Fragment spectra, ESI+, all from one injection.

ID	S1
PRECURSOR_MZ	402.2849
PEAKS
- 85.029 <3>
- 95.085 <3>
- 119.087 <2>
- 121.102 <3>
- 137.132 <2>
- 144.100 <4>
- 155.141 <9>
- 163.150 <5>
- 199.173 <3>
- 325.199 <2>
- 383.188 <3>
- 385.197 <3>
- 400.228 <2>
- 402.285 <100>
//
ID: Small ions: 121.102 C9H13+, 85.029 C4H5O2+. No confident formula. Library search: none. It comes off at 4.3 min.

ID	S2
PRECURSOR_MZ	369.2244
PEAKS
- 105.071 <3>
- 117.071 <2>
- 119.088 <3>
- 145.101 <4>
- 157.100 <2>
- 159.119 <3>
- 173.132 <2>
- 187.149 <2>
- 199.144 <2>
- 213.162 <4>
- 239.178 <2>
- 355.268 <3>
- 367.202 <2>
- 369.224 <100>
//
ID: Composition C18H34NaO6+; not identified further. This ion alone may not settle the call. It comes off at 4.3 min.

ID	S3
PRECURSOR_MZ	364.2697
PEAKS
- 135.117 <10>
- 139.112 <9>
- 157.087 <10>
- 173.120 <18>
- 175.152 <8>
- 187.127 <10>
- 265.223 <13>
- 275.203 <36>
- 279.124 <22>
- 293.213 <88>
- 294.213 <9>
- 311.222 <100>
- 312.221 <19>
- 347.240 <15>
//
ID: C18H38NO6+; most likely C18H34O6 as [M+NH4]+. No structure assigned. Confidence 0.75. It comes off at 4.3 min.
Candidates for C18H34O6 [M+NH4]+, with the chance of each: Phloionic acid, O=C(O)CCCCCCCC(O)C(O)CCCCCCCC(=O)O, p=38%; not listed, p=62%
Peaks: 135.117 C10H15+; 139.112 C9H15O+; 157.087 C8H13O3+; 293.213 C18H29O3+ (H9NO3 lost); 311.222 C18H31O4+ (2 H2O + NH3 lost)

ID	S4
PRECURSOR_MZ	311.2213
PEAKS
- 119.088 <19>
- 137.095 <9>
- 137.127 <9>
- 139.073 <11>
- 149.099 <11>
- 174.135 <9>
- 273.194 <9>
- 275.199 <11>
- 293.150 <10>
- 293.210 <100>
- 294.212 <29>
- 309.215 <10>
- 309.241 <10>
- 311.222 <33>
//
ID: Ion formula probably C18H31O4+. Confidence 0.81. It comes off at 4.3 min.
Peaks: 275.199 C18H27O2+ (2 H2O lost); 293.210 C18H29O3+ (H2O lost); 311.222 C18H31O4+ (precursor)

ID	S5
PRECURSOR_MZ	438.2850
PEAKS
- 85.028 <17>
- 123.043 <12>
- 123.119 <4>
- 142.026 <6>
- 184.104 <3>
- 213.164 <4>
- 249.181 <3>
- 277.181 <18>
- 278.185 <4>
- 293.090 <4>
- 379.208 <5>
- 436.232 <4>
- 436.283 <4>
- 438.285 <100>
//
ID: Ion formula probably C24H40NO6+. It comes off at 4.4 min.

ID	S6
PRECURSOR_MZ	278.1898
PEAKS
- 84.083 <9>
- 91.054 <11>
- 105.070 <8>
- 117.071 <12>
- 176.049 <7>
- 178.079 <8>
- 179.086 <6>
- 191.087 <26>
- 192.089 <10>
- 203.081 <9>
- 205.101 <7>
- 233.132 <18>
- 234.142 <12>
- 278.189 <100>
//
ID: Composition C20H24N+; not identified further. It comes off at 4.4 min.

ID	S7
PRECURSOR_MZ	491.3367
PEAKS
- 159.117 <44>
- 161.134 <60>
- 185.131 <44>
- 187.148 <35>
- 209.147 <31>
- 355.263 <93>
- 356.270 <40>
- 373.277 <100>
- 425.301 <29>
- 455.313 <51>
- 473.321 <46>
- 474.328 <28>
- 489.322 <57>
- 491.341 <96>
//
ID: Composition C29H47O6+; not identified further. It comes off at 4.4 min.

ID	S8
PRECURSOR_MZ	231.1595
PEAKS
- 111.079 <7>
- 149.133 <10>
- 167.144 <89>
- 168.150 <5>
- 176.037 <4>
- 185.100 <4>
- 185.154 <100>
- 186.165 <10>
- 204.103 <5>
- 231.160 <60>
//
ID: C12H23O4+; most likely C12H22O4 as [M+H]+. No structure assigned. Confidence 0.86. It comes off at 4.4 min.
Peaks: 149.133 C11H17+ (CH6O4 lost); 167.144 C11H19O+ (CH2O2 + H2O lost); 185.154 C11H21O2+ (CH2O2 lost); 231.160 C12H23O4+ (precursor)

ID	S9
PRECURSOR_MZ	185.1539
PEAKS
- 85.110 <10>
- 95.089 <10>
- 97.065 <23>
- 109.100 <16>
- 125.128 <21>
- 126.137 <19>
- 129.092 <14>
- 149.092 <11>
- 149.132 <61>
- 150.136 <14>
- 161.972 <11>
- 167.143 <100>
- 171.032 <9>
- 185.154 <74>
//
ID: Tentatively gamma-Undecalactone, CCCCCCCC1CCC(=O)O1 or a related isomer (C11H20O2, [M+H]+). Likely class: Lactones. Confidence 0.65. It comes off at 4.4 min.
Candidates for C11H20O2 [M+H]+, with the chance of each: delta-Undecalactone, CCCCCCC1CCCC(=O)O1, p=22%; CCCCCCC1(C)CCC(=O)O1, p=9%; gamma-Undecalactone, CCCCCCCC1CCC(=O)O1, p=8%; 9-Methyldecano-4-lactone, CC(C)CCCCC1CCC(=O)O1, p=3%; not listed, p=58%
Peaks: 97.065 C6H9O+ (C5H12O lost); 109.100 C8H13+ (C3H8O2 lost); 129.092 C7H13O2+ (C4H8 lost); 149.132 C11H17+ (2 H2O lost); 167.143 C11H19O+ (H2O lost); 185.154 C11H21O2+ (precursor)

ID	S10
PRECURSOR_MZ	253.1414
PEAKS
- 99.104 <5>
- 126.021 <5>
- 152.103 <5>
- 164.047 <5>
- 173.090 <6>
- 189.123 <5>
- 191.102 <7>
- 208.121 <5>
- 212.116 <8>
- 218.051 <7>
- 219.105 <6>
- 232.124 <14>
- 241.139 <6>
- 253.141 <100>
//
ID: Composition C12H22NaO4+; not identified further. This ion alone may not settle the call. It comes off at 4.4 min.

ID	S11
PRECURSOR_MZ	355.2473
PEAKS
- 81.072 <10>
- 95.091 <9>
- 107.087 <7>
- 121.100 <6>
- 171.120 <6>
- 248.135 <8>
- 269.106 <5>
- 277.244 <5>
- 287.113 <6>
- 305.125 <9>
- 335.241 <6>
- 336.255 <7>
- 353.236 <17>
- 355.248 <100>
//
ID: Composition C18H36NaO5+; not identified further. This ion alone may not settle the call. It comes off at 4.5 min.

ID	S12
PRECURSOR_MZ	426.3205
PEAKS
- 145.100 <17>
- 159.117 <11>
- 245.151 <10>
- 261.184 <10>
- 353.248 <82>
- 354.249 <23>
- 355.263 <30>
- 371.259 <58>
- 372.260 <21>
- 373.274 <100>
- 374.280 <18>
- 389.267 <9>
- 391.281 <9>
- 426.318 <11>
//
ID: Likely cholic acid, CC(CCC(=O)O)C1CCC2C3C(O)CC4CC(O)CCC4(C)C3CC(O)C12C or a close isomer (C24H40O5, [M+NH4]+). Much of the strong signal is not assigned to this ion. It comes off at 4.5 min.

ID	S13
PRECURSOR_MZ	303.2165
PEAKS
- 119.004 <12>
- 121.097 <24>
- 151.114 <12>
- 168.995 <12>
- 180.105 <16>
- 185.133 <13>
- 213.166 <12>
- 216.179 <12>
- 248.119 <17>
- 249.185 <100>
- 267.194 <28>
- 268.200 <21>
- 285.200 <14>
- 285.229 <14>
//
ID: Composition C16H31O5+; not identified further. Much of the strong signal is not assigned to this ion. It comes off at 4.6 min.

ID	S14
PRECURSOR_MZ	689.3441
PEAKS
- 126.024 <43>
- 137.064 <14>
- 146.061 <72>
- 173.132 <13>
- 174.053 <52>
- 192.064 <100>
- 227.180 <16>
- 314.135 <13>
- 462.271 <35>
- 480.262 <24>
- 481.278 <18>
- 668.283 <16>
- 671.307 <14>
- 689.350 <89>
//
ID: No confident formula. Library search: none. It comes off at 4.6 min.

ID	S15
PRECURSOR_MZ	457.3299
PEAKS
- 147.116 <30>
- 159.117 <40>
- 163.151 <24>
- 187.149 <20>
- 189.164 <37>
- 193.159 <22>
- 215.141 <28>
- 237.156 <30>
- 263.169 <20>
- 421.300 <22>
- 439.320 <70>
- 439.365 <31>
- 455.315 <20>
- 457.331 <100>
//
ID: Composition C29H45O4+; not identified further. A better scan would help confirm this. Confidence 0.96. It comes off at 4.6 min.
Candidates for C29H44O4 [M+H]+, with the chance of each: CC1(CO)CCC2(O)C(=O)CC3(C)C(=CCC4C5(C)CCC(=O)C(C)(C)C5CCC43C)C2C1, p=7%; 30-Norhederagenin, C=C1CCC2(C(=O)O)CCC3(C)C(=CCC4C5(C)CCC(O)C(C)(CO)C5CCC43C)C2C1, p=4%; not listed, p=89%
Peaks: 147.116 C11H15+; 159.117 C12H15+; 187.149 C14H19+; 189.164 C14H21+; 193.159 C13H21O+; 439.320 C29H43O3+ (H2O lost); 457.331 C29H45O4+ (precursor)

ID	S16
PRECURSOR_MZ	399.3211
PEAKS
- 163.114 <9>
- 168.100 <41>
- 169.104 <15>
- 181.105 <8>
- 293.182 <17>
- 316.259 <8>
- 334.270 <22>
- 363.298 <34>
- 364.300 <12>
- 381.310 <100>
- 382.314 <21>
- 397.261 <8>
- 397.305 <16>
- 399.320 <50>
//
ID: Composition C22H43N2O4+; not identified further. A better scan would help confirm this. It comes off at 4.7 min.

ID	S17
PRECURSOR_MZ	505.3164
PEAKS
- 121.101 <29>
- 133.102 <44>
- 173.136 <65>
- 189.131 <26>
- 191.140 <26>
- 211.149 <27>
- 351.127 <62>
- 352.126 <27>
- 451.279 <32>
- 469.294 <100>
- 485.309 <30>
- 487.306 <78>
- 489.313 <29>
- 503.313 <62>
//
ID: Ion formula probably C29H45O7+. It comes off at 4.8 min.

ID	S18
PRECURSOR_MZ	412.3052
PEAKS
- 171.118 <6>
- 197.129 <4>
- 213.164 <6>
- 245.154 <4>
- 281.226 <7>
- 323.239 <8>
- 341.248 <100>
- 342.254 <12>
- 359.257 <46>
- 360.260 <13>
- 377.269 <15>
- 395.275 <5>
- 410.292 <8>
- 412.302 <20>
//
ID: [M+NH4]+ of C23H38O5; best candidate, uncertain: Norcholic acid, CC(CC(=O)O)C1CCC2C3C(O)CC4CC(O)CCC4(C)C3CC(O)C12C. Confidence 0.59. It comes off at 4.8 min.
Candidates for C23H38O5 [M+NH4]+, with the chance of each: Norcholic acid, CC(CC(=O)O)C1CCC2C3C(O)CC4CC(O)CCC4(C)C3CC(O)C12C, p=59%; Noravicholic acid, CC(CC(=O)O)C1C(O)CC2C3C(O)CC4CC(O)CCC4(C)C3CCC21C, p=8%; CC(CCC(=O)O)C1CCC2C1C(O)CC1C2C(O)CC2CC(O)CCC21C, p=5%; CC12CCC(O)CC1CC(O)C1C2CC(O)C2(C)C(CCCC(=O)O)CCC12, p=3%; CC(CCC(=O)O)C1CCC2C3C(O)CC4CC(O)CCC4C3CC(O)C12C, p=3%; not listed, p=22%
Peaks: 171.118 C13H15+; 213.164 C16H21+; 281.226 C21H29+; 323.239 C23H31O+ (H11NO4 lost); 341.248 C23H33O2+ (H9NO3 lost); 359.257 C23H35O3+ (2 H2O + NH3 lost); 377.269 C23H37O4+ (H2O + NH3 lost); 412.302 C23H42NO5+ (precursor)

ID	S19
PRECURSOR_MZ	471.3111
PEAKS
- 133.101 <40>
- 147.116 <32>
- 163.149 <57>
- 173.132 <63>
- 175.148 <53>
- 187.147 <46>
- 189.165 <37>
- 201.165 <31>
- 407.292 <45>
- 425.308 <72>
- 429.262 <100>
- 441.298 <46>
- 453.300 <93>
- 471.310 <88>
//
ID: Ion formula probably C29H43O5+. A better scan would help confirm this. Confidence 0.79. It comes off at 4.8 min.
Peaks: 133.101 C10H13+; 147.116 C11H15+; 163.149 C12H19+; 173.132 C13H17+; 175.148 C13H19+; 187.147 C14H19+; 189.165 C14H21+; 201.165 C15H21+; 407.292 C28H39O2+ (CH2O2 + H2O lost); 425.308 C28H41O3+ (CH2O2 lost); 429.262 C26H37O5+ (C3H6 lost); 441.298 C28H41O4+ (CH2O lost); 453.300 C29H41O4+ (H2O lost); 471.310 C29H43O5+ (precursor)

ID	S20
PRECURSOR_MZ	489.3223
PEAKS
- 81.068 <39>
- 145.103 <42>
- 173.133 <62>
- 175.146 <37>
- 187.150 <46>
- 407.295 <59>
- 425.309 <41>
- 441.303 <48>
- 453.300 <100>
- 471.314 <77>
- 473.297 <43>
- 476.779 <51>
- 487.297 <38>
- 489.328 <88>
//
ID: Mass differences fit H2O to 471.314, 2 H2O to 453.300. Small ions: 173.133 C13H17+. No confident formula. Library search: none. It comes off at 4.9 min.

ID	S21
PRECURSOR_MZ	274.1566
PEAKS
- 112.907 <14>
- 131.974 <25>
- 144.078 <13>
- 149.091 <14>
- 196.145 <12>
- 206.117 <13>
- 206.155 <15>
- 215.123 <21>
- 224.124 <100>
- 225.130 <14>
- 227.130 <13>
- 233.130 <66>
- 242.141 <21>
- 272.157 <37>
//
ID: No confident formula. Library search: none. It comes off at 4.9 min.

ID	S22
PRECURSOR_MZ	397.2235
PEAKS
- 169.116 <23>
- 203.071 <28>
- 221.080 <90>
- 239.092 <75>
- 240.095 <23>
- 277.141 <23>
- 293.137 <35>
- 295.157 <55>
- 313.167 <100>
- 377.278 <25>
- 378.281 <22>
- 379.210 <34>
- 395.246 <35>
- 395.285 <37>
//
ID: Composition C21H33O7+; not identified further. A better scan would help confirm this. It comes off at 5.0 min.

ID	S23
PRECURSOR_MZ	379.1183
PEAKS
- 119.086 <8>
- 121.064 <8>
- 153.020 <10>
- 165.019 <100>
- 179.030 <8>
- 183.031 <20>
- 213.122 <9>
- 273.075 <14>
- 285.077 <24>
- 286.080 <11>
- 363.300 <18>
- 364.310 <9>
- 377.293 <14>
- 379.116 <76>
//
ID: C22H19O6+; most likely C22H18O6 as [M+H]+. No structure assigned. Confidence 0.70. It comes off at 5.0 min.
Peaks: 119.086 C9H11+; 121.064 C8H9O+; 165.019 C8H5O4+; 273.075 C15H13O5+; 285.077 C16H13O5+ (C6H6O lost); 379.116 C22H19O6+ (precursor)

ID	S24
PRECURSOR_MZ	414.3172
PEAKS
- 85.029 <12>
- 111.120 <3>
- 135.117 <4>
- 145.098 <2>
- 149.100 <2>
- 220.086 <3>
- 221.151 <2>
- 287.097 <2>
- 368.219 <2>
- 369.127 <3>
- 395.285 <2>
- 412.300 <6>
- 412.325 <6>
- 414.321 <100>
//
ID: Small ions: 135.117 C10H15+, 85.029 C4H5O2+. No confident formula. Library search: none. It comes off at 5.0 min.

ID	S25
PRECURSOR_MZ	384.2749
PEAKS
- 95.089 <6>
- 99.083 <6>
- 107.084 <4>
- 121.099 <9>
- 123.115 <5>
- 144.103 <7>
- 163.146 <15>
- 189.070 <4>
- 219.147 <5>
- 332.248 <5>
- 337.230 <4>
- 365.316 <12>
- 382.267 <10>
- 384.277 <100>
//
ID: Ion formula probably C21H38NO5+. It comes off at 5.1 min.

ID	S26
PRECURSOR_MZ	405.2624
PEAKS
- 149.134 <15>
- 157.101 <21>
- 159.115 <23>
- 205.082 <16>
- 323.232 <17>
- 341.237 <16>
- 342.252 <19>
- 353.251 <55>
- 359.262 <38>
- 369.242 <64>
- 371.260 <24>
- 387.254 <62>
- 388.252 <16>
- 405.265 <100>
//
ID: Ion formula probably C24H37O5+. It comes off at 5.1 min.

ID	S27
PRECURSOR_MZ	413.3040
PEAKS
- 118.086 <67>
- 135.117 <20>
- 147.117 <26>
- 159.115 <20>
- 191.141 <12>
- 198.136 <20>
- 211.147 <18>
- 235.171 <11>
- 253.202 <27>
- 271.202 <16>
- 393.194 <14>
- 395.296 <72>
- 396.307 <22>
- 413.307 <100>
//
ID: Ion formula probably C27H41O3+. It comes off at 5.1 min.

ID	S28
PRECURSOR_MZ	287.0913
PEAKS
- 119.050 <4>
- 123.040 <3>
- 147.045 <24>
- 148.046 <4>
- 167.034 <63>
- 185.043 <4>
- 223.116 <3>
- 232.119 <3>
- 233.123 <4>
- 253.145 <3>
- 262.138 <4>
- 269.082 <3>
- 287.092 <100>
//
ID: Tentatively Sakuranetin, COc1cc(O)c2c(c1)OC(c1ccc(O)cc1)CC2=O or a related isomer (C16H14O5, [M+H]+). A better scan would help confirm this. Confidence 0.51. It comes off at 5.2 min.
Candidates for C16H14O5 [M+H]+, with the chance of each: Sakuranetin, COc1cc(O)c2c(c1)OC(c1ccc(O)cc1)CC2=O, p=23%; Helichrysetin, COc1cc(O)cc(O)c1C(=O)C=Cc1ccc(O)cc1, p=9%; Poriol, Cc1c(O)cc2c(c1O)C(=O)CC(c1ccc(O)cc1)O2, p=9%; COc1cc(O)cc2c1C(=O)CC(c1ccc(O)cc1)O2, p=5%; not listed, p=54%
Peaks: 119.050 C8H7O+; 147.045 C9H7O2+; 167.034 C8H7O4+; 185.043 C8H9O5+; 269.082 C16H13O4+ (H2O lost); 287.092 C16H15O5+ (precursor)

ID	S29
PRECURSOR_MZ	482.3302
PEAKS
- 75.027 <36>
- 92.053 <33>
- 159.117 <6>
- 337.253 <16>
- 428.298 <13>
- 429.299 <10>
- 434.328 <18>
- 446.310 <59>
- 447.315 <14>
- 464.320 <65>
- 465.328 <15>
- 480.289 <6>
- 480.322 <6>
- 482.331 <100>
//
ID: C27H48NO4S+; most likely C27H47NO4S as [M+H]+. No structure assigned. Likely class: Steroids and steroid derivatives. Confidence 0.87. It comes off at 5.2 min.
Candidates for C27H47NO4S [M+H]+, with the chance of each: CSCCNC(=O)CCC(C)C1CCC2C3C(O)C(O)C4CC(O)CCC4(C)C3CCC12C, p=25%; CSCCNC(=O)CCC(C)C1CCC2C3C(O)CC4CC(O)CCC4(C)C3CC(O)C12C, p=11%; CSCCNC1CCC2(C)C(C1)CC(O)C1C2CC(O)C2(C)C(C(C)CCC(=O)O)CCC12, p=7%; not listed, p=57%
Peaks: 75.027 C3H7S+; 92.053 C3H10NS+; 159.117 C12H15+; 337.253 C24H33O+; 428.298 C27H42NOS+ (3 H2O lost); 446.310 C27H44NO2S+ (2 H2O lost); 464.320 C27H46NO3S+ (H2O lost); 482.331 C27H48NO4S+ (precursor)

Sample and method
Source: Mus musculus
Acquired on: Bruker impact HD (Q-TOF)
Time: embryonic day 17.5
Material: cecum
Study: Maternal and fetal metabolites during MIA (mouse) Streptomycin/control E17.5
